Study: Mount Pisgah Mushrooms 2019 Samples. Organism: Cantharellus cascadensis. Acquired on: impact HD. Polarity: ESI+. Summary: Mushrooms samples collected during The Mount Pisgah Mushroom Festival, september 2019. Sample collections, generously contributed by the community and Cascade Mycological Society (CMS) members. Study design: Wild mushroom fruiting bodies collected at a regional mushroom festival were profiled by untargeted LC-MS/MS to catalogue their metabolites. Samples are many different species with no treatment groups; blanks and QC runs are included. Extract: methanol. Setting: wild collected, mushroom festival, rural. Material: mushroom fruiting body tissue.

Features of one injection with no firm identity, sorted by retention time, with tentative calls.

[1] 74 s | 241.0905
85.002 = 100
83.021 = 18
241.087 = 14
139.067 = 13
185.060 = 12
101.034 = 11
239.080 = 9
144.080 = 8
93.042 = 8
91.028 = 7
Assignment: Fragments with one fitting formula: 101.034 C3H5N2O2+. Formula: undetermined. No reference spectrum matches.

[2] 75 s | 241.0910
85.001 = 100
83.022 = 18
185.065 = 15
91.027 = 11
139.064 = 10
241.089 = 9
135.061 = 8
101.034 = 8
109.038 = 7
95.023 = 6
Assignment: Fragments with one fitting formula: 101.034 C3H5N2O2+. Formula: undetermined. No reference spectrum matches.

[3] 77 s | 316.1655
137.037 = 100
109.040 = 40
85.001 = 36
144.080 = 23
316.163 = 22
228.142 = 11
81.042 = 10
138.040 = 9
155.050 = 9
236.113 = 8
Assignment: Fragments with one fitting formula: 144.080 C10H10N+, 109.040 C5H5N2O+. Formula: undetermined. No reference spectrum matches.

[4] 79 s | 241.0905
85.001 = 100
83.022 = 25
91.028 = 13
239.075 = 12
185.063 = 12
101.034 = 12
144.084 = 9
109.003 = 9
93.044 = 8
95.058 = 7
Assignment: Fragments with one fitting formula: 101.034 C3H5N2O2+, 91.028 C5H3N2+. Formula: undetermined. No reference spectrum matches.

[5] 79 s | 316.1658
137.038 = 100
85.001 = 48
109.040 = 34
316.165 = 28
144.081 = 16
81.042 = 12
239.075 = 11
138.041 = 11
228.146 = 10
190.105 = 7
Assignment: Fragments with one fitting formula: 144.081 C10H10N+, 109.040 C5H5N2O+. Formula: undetermined. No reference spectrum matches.

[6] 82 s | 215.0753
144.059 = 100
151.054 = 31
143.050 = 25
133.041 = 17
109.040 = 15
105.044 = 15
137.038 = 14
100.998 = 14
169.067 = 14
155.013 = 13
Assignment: Formula: undetermined. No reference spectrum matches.

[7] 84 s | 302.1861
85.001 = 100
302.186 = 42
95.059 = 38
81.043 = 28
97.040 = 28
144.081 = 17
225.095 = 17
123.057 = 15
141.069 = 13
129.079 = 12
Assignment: Fragments with one fitting formula: 144.081 C10H10N+, 141.069 C11H9+, 97.040 C4H5N2O+. Formula: undetermined. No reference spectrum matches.

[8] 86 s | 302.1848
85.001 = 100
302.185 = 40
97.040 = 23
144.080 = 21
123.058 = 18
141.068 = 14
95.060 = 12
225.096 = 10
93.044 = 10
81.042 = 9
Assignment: Fragments with one fitting formula: 144.080 C10H10N+, 97.040 C4H5N2O+, 95.060 C5H7N2+, 93.044 C5H5N2+. Formula: undetermined. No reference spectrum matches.

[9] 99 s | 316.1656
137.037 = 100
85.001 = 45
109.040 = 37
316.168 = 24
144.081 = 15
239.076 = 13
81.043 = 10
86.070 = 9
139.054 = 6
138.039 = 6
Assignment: Fragments with one fitting formula: 144.081 C10H10N+. Formula: undetermined. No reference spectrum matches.

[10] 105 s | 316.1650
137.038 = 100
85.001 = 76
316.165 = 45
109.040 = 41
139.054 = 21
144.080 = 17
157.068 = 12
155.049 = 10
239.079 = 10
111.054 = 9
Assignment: Fragments with one fitting formula: 144.080 C10H10N+, 111.054 C5H7N2O+. Formula: undetermined. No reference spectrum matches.

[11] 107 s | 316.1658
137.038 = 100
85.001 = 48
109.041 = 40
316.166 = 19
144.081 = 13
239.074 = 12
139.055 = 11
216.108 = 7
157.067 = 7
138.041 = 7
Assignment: Fragments with one fitting formula: 144.081 C10H10N+. Formula: undetermined. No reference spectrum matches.

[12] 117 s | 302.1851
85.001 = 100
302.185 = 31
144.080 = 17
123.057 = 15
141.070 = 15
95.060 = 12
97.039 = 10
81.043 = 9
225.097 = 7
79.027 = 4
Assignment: Fragments with one fitting formula: 144.080 C10H10N+, 141.070 C11H9+, 97.039 C4H5N2O+, 95.060 C5H7N2+. Formula: undetermined. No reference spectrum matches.

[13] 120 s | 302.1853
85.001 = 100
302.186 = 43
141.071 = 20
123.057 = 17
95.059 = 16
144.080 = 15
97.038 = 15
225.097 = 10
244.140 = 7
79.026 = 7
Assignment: Fragments with one fitting formula: 144.080 C10H10N+, 141.071 C11H9+. Formula: undetermined. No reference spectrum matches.

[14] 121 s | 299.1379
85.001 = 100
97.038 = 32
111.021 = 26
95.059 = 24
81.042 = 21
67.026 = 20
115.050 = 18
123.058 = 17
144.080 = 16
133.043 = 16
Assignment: Fragments with one fitting formula: 115.050 C4H7N2O2+. Formula: undetermined. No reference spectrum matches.

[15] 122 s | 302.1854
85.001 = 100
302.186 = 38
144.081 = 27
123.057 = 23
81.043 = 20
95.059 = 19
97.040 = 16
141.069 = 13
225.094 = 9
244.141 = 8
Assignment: Fragments with one fitting formula: 144.081 C10H10N+, 97.040 C4H5N2O+. Formula: undetermined. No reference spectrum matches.
